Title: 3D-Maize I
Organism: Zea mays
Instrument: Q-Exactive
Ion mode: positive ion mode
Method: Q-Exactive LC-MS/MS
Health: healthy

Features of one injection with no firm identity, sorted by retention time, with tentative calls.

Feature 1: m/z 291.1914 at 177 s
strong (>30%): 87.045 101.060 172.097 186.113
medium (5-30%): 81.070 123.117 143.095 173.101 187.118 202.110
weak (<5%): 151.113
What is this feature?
Low-mass fragments fit 123.117 C9H15+, 101.060 C5H9O2+, 87.045 C4H7O2+, 81.070 C6H9+. Candidate ion formulas, none certain: C13H27N2O5+ (66% of fragment height). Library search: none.

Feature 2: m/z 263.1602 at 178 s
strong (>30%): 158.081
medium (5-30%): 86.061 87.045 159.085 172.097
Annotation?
Tentative composition C11H23N2O5+.
Chance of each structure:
- NCCOCCOCCNC(=O)CCCC(=O)O as [M+H]+: 6%
- 2-(butanoylamino)-5-ethoxy-5-oxopentanoic acid, CCCC(=O)NC(CCC(=O)OCC)C(=O)O as [M+NH4]+: 6%
- other: 88%
Peak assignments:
- 87.045 C4H7O2+
- 158.081 C7H12NO3+
- 172.097 C8H14NO3+ (loss of C3H9NO2)

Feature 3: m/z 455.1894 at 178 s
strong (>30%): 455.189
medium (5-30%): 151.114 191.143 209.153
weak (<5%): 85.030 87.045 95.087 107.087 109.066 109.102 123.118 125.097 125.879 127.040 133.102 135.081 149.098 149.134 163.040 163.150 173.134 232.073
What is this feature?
Tentatively 1,4,7,14,17,20-hexaoxacyclohexacosane-8,13,21,26-tetrone, O=C1CCCCC(=O)OCCOCCOC(=O)CCCCC(=O)OCCOCCO1 (C20H32O10, [M+Na]+). Class: Carboxylic acids and derivatives. This ion alone may not settle the call.
Peak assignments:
- 85.030 C4H5O2+
- 87.045 C4H7O2+
- 95.087 C7H11+
- 107.087 C8H11+
- 109.102 C8H13+
- 123.118 C9H15+
- 125.097 C8H13O+
- 127.040 C6H7O3+
- 133.102 C10H13+
- 135.081 C9H11O+
- 149.098 C10H13O+
- 163.040 C9H7O3+
- 173.134 C13H17+
- 191.143 C13H19O+
- 209.153 C13H21O2+
- 455.189 precursor

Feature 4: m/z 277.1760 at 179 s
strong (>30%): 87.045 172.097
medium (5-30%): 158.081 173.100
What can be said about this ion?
Tentative composition C12H25N2O5+.
Peak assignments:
- 87.045 C4H7O2+
- 158.081 C7H12NO3+
- 172.097 C8H14NO3+

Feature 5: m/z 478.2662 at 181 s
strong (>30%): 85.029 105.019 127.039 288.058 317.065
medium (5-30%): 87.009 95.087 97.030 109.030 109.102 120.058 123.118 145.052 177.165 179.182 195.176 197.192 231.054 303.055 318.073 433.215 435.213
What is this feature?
Tentative composition C22H40NO10+. A better scan would help confirm this.

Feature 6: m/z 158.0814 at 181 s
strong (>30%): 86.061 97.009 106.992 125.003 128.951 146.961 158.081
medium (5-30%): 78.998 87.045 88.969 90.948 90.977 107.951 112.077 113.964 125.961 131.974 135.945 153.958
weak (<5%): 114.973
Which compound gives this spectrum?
Composition C7H12NO3+; not identified further. This ion alone may not settle the call. Much of the strong signal is not assigned to this ion.

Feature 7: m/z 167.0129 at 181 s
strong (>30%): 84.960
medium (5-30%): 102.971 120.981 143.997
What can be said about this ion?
Reads as inorganic or metal-containing ion.

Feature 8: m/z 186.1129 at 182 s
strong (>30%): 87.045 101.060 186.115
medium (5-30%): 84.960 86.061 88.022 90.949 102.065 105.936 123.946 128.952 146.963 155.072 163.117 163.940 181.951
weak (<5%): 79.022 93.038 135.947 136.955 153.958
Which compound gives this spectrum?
Tentative composition C9H16NO3+.
Peak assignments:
- 86.061 C4H8NO+
- 87.045 C4H7O2+ (loss of C5H9NO)
- 101.060 C5H9O2+ (loss of C4H7NO)
- 186.115 precursor

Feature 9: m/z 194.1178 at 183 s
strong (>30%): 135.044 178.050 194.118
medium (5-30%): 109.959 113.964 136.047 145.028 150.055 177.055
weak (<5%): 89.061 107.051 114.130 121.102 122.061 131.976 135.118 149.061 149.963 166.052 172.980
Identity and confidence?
Tentative composition C11H16NO2+.

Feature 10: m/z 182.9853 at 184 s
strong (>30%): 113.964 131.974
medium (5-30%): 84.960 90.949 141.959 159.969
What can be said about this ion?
Reads as inorganic or metal-containing ion.

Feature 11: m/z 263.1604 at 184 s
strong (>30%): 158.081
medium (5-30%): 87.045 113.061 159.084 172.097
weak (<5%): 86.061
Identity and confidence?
Tentative composition C11H23N2O5+.
Chance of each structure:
- NCCOCCOCCNC(=O)CCCC(=O)O as [M+H]+: 6%
- 2-(butanoylamino)-5-ethoxy-5-oxopentanoic acid, CCCC(=O)NC(CCC(=O)OCC)C(=O)O as [M+NH4]+: 6%
- other: 88%
Peak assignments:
- 86.061 C4H8NO+
- 87.045 C4H7O2+
- 113.061 C6H9O2+
- 158.081 C7H12NO3+
- 172.097 C8H14NO3+ (loss of C3H9NO2)

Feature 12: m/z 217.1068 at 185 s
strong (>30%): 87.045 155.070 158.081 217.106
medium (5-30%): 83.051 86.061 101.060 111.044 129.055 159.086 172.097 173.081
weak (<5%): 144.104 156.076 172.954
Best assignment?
Tentative composition C10H17O5+. May be an in-source fragment.

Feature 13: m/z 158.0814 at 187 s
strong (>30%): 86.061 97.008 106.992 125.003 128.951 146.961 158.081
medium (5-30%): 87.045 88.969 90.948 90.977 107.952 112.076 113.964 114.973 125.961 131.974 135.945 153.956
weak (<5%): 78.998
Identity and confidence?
Composition C7H12NO3+; not identified further. This ion alone may not settle the call. Much of the strong signal is not assigned to this ion.

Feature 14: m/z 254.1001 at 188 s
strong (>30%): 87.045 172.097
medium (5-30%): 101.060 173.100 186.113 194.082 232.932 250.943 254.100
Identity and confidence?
Tentatively 2-[acetyl(2-acetyloxyethyl)amino]ethyl acetate, CC(=O)OCCN(CCOC(C)=O)C(C)=O (C10H17NO5, [M+Na]+). Class: Carboxylic acids and derivatives.
Chance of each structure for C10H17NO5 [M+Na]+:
- 2-[acetyl(2-acetyloxyethyl)amino]ethyl acetate, CC(=O)OCCN(CCOC(C)=O)C(C)=O: 64%
- other: 36%
Peak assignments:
- 87.045 C4H7O2+
- 101.060 C5H9O2+
- 172.097 C8H14NO3+ (loss of C2H3NaO2)
- 186.113 C9H16NO3+ (loss of CHNaO2)
- 194.082 C10H12NO3+ (loss of H5NaO2)
- 254.100 precursor

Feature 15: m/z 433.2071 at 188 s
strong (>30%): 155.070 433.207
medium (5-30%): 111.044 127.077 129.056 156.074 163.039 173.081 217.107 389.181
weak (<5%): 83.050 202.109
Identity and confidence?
Tentatively 1,4,7,14,17,20-hexaoxacyclohexacosane-8,13,21,26-tetrone, O=C1CCCCC(=O)OCCOCCOC(=O)CCCCC(=O)OCCOCCO1 (C20H32O10, [M+H]+). Class: Carboxylic acids and derivatives.
Chance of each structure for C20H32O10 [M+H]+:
- 1,4,7,14,17,20-hexaoxacyclohexacosane-8,13,21,26-tetrone, O=C1CCCCC(=O)OCCOCCOC(=O)CCCCC(=O)OCCOCCO1: 65%
- other: 35%
Peak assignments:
- 111.044 C6H7O2+
- 155.070 C8H11O3+
- 163.039 C9H7O3+
- 173.081 C8H13O4+
- 217.107 C10H17O5+
- 389.181 C18H29O9+ (loss of C2H4O)
- 433.207 precursor
